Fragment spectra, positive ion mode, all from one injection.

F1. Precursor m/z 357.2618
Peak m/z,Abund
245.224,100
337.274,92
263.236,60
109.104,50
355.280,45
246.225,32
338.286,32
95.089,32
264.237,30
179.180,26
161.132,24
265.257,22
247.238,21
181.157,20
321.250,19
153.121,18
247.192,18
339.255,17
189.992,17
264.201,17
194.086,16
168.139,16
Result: Tentative composition C20H37O5+. Much of the strong signal is not assigned to this ion. It comes off at 346 s.

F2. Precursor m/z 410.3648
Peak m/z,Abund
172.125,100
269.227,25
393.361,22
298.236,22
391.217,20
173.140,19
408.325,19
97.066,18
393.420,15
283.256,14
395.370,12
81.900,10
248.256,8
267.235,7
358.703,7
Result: Low-mass fragments fit 97.066 C6H9O+. Tentative formulas, best first: C25H48NO3+, score 0.15. It comes off at 533 s.

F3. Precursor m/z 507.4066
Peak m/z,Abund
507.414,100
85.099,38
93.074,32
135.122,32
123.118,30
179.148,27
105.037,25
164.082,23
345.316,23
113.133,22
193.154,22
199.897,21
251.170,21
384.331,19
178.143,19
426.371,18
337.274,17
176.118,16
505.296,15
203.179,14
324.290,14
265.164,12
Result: Low-mass fragments fit 123.118 C9H15+, 113.133 C8H17+, 85.099 C6H13+. It comes off at 549 s.

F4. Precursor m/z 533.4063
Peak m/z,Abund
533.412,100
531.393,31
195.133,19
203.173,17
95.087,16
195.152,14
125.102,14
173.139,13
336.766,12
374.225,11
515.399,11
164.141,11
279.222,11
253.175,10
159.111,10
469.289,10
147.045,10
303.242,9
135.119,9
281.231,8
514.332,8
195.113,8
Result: Losses from the precursor: H2O to 515.399. Low-mass fragments fit 95.087 C7H11+. It comes off at 551 s.

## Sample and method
Source: Homo sapiens
Mass spectrometer: maXis
Preparation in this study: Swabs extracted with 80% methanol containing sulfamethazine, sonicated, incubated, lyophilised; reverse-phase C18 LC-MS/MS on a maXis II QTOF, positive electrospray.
Sample: material: skin swab; clinical group: deceased; extract: 80% methanol; method: reverse phase C18, positive ESI, maXis II; treatment: decomposition of donor body outdoors
Study: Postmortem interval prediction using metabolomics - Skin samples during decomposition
